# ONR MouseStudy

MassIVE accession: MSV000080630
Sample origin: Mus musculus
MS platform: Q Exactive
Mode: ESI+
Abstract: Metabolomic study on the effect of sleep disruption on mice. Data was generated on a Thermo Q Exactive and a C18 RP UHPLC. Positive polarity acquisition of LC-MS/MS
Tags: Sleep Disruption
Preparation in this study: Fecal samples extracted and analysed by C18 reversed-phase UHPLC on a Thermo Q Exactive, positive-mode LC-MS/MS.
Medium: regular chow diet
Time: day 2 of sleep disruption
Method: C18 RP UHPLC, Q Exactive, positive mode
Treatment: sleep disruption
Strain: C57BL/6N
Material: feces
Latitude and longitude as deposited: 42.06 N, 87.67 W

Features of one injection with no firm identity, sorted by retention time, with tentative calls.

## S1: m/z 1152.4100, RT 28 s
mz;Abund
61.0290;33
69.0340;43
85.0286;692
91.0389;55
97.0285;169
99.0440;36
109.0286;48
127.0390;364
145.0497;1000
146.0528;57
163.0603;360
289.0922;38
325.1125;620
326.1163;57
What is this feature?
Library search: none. Formula: undetermined. Small ions: 91.0389 C3H7O3+, 85.0286 C4H5O2+.

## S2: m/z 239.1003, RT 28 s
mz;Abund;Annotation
58.0656;165;C3H8N+
70.0655;105;C4H8N+
72.0811;1000;C4H10N+
82.0653;130;C5H8N+
84.0810;256;C5H10N+
101.1075;76;
116.0708;152;C5H10NO2+
120.0809;74;C8H10N+
123.0553;734;C6H7N2O+
124.0590;69;
130.0863;73;C6H12NO2+
136.0758;735;C8H10NO+
140.0343;543;C6H6NO3+ (C5H9NO lost)
165.0548;353;C9H9O3+ (C2H6N2O lost)
176.0706;69;C10H10NO2+ (CH5NO2 lost)
179.1543;218;
182.0813;429;C9H12NO3+ (C2H3NO lost)
193.0972;264;C10H13N2O2+ (CH2O2 lost)
194.0811;169;C10H12NO3+ (CH3NO lost)
222.0752;93;C11H12NO4+ (NH3 lost)
223.1443;179;
224.0907;67;
Identity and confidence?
Tentatively Gly-Tyr, NCC(=O)NC(Cc1ccc(O)cc1)C(=O)O or a related isomer (C11H14N2O4, [M+H]+). Likely class: Carboxylic acids and derivatives.
Chance of each structure for C11H14N2O4 [M+H]+: Gly-Tyr, NCC(=O)NC(Cc1ccc(O)cc1)C(=O)O 0.56; not listed 0.44

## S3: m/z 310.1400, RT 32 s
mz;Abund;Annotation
60.0449;214;C2H6NO+
60.0561;176;
70.0655;549;C4H8N+
72.0811;340;C4H10N+
83.0606;307;C4H7N2+
84.0446;591;C4H6NO+
84.0810;800;C5H10N+
86.0966;575;C5H12N+
110.0716;204;C5H8N3+
120.0807;241;C8H10N+
129.1022;217;C6H13N2O+
130.0865;384;C6H12NO2+
136.0758;1000;C8H10NO+
165.0549;360;C9H9O3+
175.1197;167;
179.0680;178;C8H9N3O2+•
182.0814;751;C9H12NO3+
212.0379;245;
213.1237;261;C10H17N2O3+ (C4H3NO2 lost)
247.1077;651;C13H15N2O3+ (CH5NO2 lost)
292.1288;456;C14H18N3O4+ (H2O lost)
293.1113;371;C14H17N2O5+ (NH3 lost)
What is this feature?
Likely Gln-Tyr, NC(=O)CCC(N)C(=O)NC(Cc1ccc(O)cc1)C(=O)O or a close isomer (C14H19N3O5, [M+H]+). Likely class: Carboxylic acids and derivatives.
Chance of each structure for C14H19N3O5 [M+H]+: Gln-Tyr, NC(=O)CCC(N)C(=O)NC(Cc1ccc(O)cc1)C(=O)O 0.71; NC(=O)CCC(N)C(=O)OC(=O)C(N)Cc1ccc(O)cc1 0.04; not listed 0.25

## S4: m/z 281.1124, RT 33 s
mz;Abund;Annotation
70.0655;310;C4H8N+
72.0812;257;C4H10N+
84.0447;50;C4H6NO+
84.0810;247;C5H10N+
86.0966;142;C5H12N+
110.0716;67;
116.0708;65;C5H10NO2+
120.0809;1000;C8H10N+
121.0842;88;
123.0796;73;C8H11O+
129.1024;67;C6H13N2O+
130.0864;100;C6H12NO2+
132.0115;155;
147.1131;46;
150.0778;84;
151.0480;83;
152.0318;57;
169.0586;159;
192.0650;53;C10H10NO3+ (C3H7NO2 lost)
210.0749;56;C10H12NO4+ (C3H5NO lost)
213.1235;46;
281.1099;292;
Best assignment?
Tentatively H-phe-asp-oh, NC(Cc1ccccc1)C(=O)NC(CC(=O)O)C(=O)O or a related isomer (C13H16N2O5, [M+H]+). Likely class: Carboxylic acids and derivatives.
Chance of each structure for C13H16N2O5 [M+H]+: H-phe-asp-oh, NC(Cc1ccccc1)C(=O)NC(CC(=O)O)C(=O)O 0.68; not listed 0.32

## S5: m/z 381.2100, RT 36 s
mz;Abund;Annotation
70.0655;230;C4H8N+
72.0811;233;C4H10N+
84.0445;120;C4H6NO+
84.0810;314;C5H10N+
86.0966;240;C5H12N+
89.0713;138;C3H9N2O+
102.0552;119;C4H8NO2+
110.0715;109;C5H8N3+
116.0711;100;C5H10NO2+
120.0809;619;C8H10N+
130.0864;186;C6H12NO2+
136.0758;258;C8H10NO+
140.0688;59;C5H11NNaO2+
151.0475;244;C5H8N2NaO2+
152.0326;207;C5H7NNaO3+
156.0772;161;C6H10N3O2+
169.0589;355;C5H10N2NaO3+
249.1241;218;C13H17N2O3+
253.1521;60;
336.1901;241;C15H27N3NaO4+ (CH3NO lost)
364.1853;115;C16H27N3NaO5+ (NH3 lost)
381.2116;1000;precursor
What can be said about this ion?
Likely formula C16H30N4O5 ([M+Na]+, ion C16H30N4NaO5+). This scan alone may not settle the call.

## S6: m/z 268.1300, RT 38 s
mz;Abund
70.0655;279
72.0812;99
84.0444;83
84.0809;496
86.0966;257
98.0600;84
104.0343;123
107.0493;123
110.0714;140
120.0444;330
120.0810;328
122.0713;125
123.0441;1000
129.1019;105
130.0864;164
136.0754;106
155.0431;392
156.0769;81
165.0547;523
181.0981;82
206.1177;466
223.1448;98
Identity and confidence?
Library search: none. Formula: undetermined. Precursor loses C6H10O4 to 122.0713. Small ions: 120.0810 C8H10N+, 104.0343 C3H6NO3+, 86.0966 C5H12N+, 84.0809 C5H10N+, 84.0444 C4H6NO+, 72.0812 C4H10N+, 70.0655 C4H8N+.

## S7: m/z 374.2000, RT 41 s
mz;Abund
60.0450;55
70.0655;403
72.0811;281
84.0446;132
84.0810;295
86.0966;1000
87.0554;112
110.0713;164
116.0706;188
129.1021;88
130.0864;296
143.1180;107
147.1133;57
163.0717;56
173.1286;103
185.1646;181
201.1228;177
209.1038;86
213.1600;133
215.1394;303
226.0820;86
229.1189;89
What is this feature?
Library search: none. Formula: undetermined. Small ions: 116.0706 C5H10NO2+, 87.0554 C3H7N2O+, 86.0966 C5H12N+, 84.0810 C5H10N+, 84.0446 C4H6NO+, 72.0811 C4H10N+, 70.0655 C4H8N+, 60.0450 C2H6NO+.

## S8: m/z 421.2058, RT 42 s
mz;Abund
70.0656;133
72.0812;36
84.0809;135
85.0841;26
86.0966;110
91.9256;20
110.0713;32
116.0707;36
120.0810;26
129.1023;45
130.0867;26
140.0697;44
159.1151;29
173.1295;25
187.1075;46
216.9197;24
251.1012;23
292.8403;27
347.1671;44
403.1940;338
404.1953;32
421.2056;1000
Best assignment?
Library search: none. Candidate ion formulas, none certain: C18H30N4NaO6+, score 0.21. Precursor loses H2O to 403.1940. Small ions: 120.0810 C8H10N+, 116.0707 C5H10NO2+, 86.0966 C5H12N+, 84.0809 C5H10N+, 72.0812 C4H10N+, 70.0656 C4H8N+.

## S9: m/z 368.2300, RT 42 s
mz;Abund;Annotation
70.0656;137;C4H8N+
72.0812;168;C4H10N+
84.0444;69;C4H6NO+
84.0810;219;C5H10N+
86.0965;135;C5H12N+
110.0714;1000;C5H8N3+
111.0748;32;
116.0709;31;
120.0807;70;C8H10N+
129.1023;40;
130.0862;86;C6H12NO2+
136.0760;75;C8H10NO+
138.0663;101;C6H8N3O+
140.0682;86;
164.1186;207;C9H14N3+
201.1232;40;C9H17N2O3+
209.1398;648;C10H17N4O+
210.1426;89;
237.1348;494;C11H17N4O2+
256.0913;30;
368.2308;138;precursor
What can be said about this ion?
Likely formula C17H29N5O4 ([M+H]+, ion C17H30N5O4+).
Chance of each structure for C17H29N5O4 [M+H]+: CCC(C)C(NC(=O)C(NC(=O)C(N)Cc1cnc[nH]1)C(C)C)C(=O)O 0.17; CC(C)CC(NC(=O)C(NC(=O)C(N)Cc1cnc[nH]1)C(C)C)C(=O)O 0.06; not listed 0.77

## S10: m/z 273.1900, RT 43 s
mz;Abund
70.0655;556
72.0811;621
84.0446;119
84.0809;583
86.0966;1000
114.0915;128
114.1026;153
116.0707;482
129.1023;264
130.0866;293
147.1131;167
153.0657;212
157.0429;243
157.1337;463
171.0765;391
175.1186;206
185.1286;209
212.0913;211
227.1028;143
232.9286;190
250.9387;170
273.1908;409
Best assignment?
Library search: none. Formula: undetermined. Small ions: 86.0966 C5H12N+, 72.0811 C4H10N+, 70.0655 C4H8N+.

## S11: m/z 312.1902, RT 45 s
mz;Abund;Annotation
57.0704;87;C4H9+
70.0655;1000;C4H8N+
72.0812;87;C4H10N+
84.0810;233;C5H10N+
86.0966;101;C5H12N+
100.0756;38;
110.0713;165;C5H8N3+
116.0708;227;C5H10NO2+
120.0807;82;C8H10N+
130.0863;91;C6H12NO2+
136.0754;50;C8H10NO+
156.0769;41;C6H10N3O2+
180.0878;42;
212.0374;89;
213.1235;926;C10H17N2O3+ (C5H9NO lost)
214.1271;117;
215.1394;110;C10H19N2O3+ (C5H7NO lost)
266.1496;607;C13H20N3O3+ (C2H6O lost)
267.1535;99;
295.1655;124;C15H23N2O4+ (NH3 lost)
312.1868;199;
Best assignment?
Tentatively Val-pro-pro, CC(C)C(N)C(=O)N1CCCC1C(=O)N1CCCC1C(=O)O or a related isomer (C15H25N3O4, [M+H]+).
Chance of each structure for C15H25N3O4 [M+H]+: Val-pro-pro, CC(C)C(N)C(=O)N1CCCC1C(=O)N1CCCC1C(=O)O 0.67; not listed 0.33

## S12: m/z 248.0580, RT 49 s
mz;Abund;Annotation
70.0655;201;C4H8N+
72.0810;154;C4H10N+
80.0499;116;C5H6N+
81.0338;189;C5H5O+
84.0811;162;C5H10N+
86.0966;269;C5H12N+
112.0869;80;
118.0864;82;C5H12NO2+
124.0869;146;
132.0117;82;C4H6NO2S+
132.1020;99;C6H14NO2+
138.0371;99;C7H8NS+
144.0809;95;
174.0223;126;C6H8NO3S+ (C3H6O2 lost)
184.0424;368;C8H10NO2S+ (CH2O2 + H2O lost)
186.0213;166;C7H8NO3S+ (C2H6O2 lost)
188.0375;100;C7H10NO3S+ (C2H4O2 lost)
190.0506;91;
192.9104;83;
230.0482;567;C9H12NO4S+ (H2O lost)
232.0601;143;
248.0587;1000;precursor
Identity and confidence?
Likely formula C9H13NO5S ([M+H]+, ion C9H14NO5S+).

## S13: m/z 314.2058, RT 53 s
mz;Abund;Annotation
56.0500;76;C3H6N+
70.0655;577;C4H8N+
72.0811;278;C4H10N+
84.0811;413;C5H10N+
86.0965;353;C5H12N+
95.0608;55;C5H7N2+
104.0530;71;
110.0714;1000;C5H8N3+
116.0707;121;C5H10NO2+
129.1025;58;C6H13N2O+
130.0655;61;C9H8N+
130.0866;85;C6H12NO2+
136.0756;201;C8H10NO+
156.0770;682;C6H10N3O2+
169.0968;52;C8H13N2O2+
206.1171;64;C12H16NO2+
215.1393;238;C10H19N2O3+ (C5H9NO lost)
268.0963;185;
268.1652;309;C13H22N3O3+ (C2H6O lost)
297.1809;83;C15H25N2O4+ (NH3 lost)
298.1547;57;
314.2070;724;precursor
What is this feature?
Likely formula C15H27N3O4 ([M+H]+, ion C15H28N3O4+).

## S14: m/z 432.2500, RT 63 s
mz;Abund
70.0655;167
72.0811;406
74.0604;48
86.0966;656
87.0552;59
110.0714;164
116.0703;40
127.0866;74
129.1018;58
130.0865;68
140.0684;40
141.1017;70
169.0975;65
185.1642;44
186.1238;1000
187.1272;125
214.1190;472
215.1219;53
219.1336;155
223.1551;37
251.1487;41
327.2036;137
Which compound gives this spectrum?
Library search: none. Candidate ion formulas, none certain: C23H34N3O5+, score 0.14. Small ions: 87.0552 C3H7N2O+, 86.0966 C5H12N+, 72.0811 C4H10N+, 70.0655 C4H8N+.

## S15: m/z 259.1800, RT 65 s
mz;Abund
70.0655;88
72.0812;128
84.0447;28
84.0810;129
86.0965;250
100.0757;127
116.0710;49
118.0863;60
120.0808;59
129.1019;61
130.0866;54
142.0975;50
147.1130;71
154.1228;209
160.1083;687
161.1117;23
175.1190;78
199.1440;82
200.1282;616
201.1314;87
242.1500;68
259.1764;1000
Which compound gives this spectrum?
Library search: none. Formula: undetermined. Small ions: 120.0808 C8H10N+, 86.0965 C5H12N+, 84.0810 C5H10N+, 72.0812 C4H10N+, 70.0655 C4H8N+.

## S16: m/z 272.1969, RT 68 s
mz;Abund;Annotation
70.0655;219;C4H8N+
72.0812;270;C4H10N+
84.0810;283;C5H10N+
84.9597;227;
86.0965;313;C5H12N+
99.0917;61;C5H11N2+
100.0758;1000;C5H10NO+
114.0912;204;C6H12NO+
116.0706;71;C5H10NO2+
128.0707;64;C6H10NO2+
130.0863;62;C6H12NO2+
155.0449;67;
171.1489;399;C9H19N2O+
174.9001;89;
192.9112;164;
212.1756;534;C11H22N3O+ (C2H4O2 lost)
213.1607;89;C11H21N2O2+ (C2H5NO lost)
220.9062;59;
230.1868;278;C11H24N3O2+ (C2H2O lost)
248.9006;246;
266.9104;83;
272.1973;248;precursor
Annotation?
[M+H]+ of C13H25N3O3; best candidate, uncertain: N-[4-[3-acetamidopropyl(acetyl)amino]butyl]acetamide, CC(=O)NCCCCN(CCCNC(C)=O)C(C)=O. Likely class: Carboxylic acids and derivatives.
Chance of each structure for C13H25N3O3 [M+H]+: N-[4-[3-acetamidopropyl(acetyl)amino]butyl]acetamide, CC(=O)NCCCCN(CCCNC(C)=O)C(C)=O 0.55; not listed 0.45

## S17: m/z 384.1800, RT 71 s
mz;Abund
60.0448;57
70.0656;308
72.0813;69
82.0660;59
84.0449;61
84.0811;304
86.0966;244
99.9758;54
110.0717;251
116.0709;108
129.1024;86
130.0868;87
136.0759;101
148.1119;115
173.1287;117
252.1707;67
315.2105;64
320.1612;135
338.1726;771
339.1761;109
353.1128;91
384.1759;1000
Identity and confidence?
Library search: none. Candidate ion formulas, none certain: C14H30N3O7S+, score 0.17. Small ions: 148.1119 C10H14N+, 130.0868 C6H12NO2+, 116.0709 C5H10NO2+, 86.0966 C5H12N+, 84.0811 C5H10N+, 84.0449 C4H6NO+, 82.0660 C5H8N+, 72.0813 C4H10N+, 70.0656 C4H8N+, 60.0448 C2H6NO+.

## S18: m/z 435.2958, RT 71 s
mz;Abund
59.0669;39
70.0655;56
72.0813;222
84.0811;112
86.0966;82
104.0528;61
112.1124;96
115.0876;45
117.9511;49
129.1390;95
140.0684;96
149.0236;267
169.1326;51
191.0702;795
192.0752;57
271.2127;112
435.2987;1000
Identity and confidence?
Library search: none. Candidate ion formulas, none certain: C23H39N4O4+, score 0.19. Small ions: 129.1390 C7H17N2+, 115.0876 C5H11N2O+, 112.1124 C7H14N+, 86.0966 C5H12N+, 84.0811 C5H10N+, 72.0813 C4H10N+, 70.0655 C4H8N+.

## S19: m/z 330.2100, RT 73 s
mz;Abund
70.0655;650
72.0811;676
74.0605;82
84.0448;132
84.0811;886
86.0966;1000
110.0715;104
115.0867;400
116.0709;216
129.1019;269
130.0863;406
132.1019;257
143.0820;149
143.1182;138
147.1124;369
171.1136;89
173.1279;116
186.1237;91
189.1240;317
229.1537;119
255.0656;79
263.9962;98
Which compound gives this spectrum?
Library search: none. Candidate ion formulas, none certain: C17H32NO3S+, score 0.49. Small ions: 147.1124 C6H15N2O2+, 116.0709 C5H10NO2+, 115.0867 C5H11N2O+, 86.0966 C5H12N+, 84.0811 C5H10N+, 84.0448 C4H6NO+, 74.0605 C3H8NO+, 72.0811 C4H10N+, 70.0655 C4H8N+.

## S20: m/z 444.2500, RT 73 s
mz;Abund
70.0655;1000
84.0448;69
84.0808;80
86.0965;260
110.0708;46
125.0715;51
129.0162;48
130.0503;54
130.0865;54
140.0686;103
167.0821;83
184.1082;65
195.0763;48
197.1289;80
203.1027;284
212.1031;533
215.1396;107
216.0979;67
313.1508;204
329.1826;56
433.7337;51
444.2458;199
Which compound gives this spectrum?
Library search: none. Formula: undetermined. Small ions: 130.0503 C5H8NO3+, 125.0715 C6H9N2O+, 86.0965 C5H12N+, 84.0808 C5H10N+, 84.0448 C4H6NO+, 70.0655 C4H8N+.

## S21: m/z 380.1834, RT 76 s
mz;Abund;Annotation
70.0655;103;C4H8N+
72.0812;457;C4H10N+
74.0604;39;
84.0808;181;C5H10N+
86.0965;237;C5H12N+
118.0865;32;
120.0809;1000;C8H10N+
121.0843;113;
130.0863;39;
219.1494;620;C13H19N2O+
220.1534;87;
247.1440;155;C14H19N2O2+
Annotation?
Tentatively Val-Phe-Asp, CC(C)C(N)C(=O)NC(Cc1ccccc1)C(=O)NC(CC(=O)O)C(=O)O or a related isomer (C18H25N3O6, [M+H]+). Likely class: Polypeptides.
Chance of each structure for C18H25N3O6 [M+H]+: Val-Phe-Asp, CC(C)C(N)C(=O)NC(Cc1ccccc1)C(=O)NC(CC(=O)O)C(=O)O 0.62; not listed 0.38

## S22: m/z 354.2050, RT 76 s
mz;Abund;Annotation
70.0655;223;C4H8N+
72.0811;484;C4H10N+
81.0337;160;C5H5O+
84.0811;290;C5H10N+
86.0966;198;C5H12N+
95.0607;63;C5H7N2+
99.0441;66;C5H7O2+
110.0714;434;C5H8N3+
116.0704;287;C5H10NO2+
120.0807;85;C8H10N+
129.1024;59;C6H13N2O+
130.0864;67;C6H12NO2+
143.0817;94;C6H11N2O2+
156.0773;184;C6H10N3O2+
161.0925;268;C6H13N2O3+
166.0862;154;C9H12NO2+
189.0874;144;C7H13N2O4+
208.0972;195;C11H14NO3+
221.0560;682;
308.1960;435;C16H26N3O3+ (CH2O2 lost)
337.1017;160;
354.2037;1000;precursor
Annotation?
Tentative composition C17H28N3O5+. This scan alone may not settle the call.
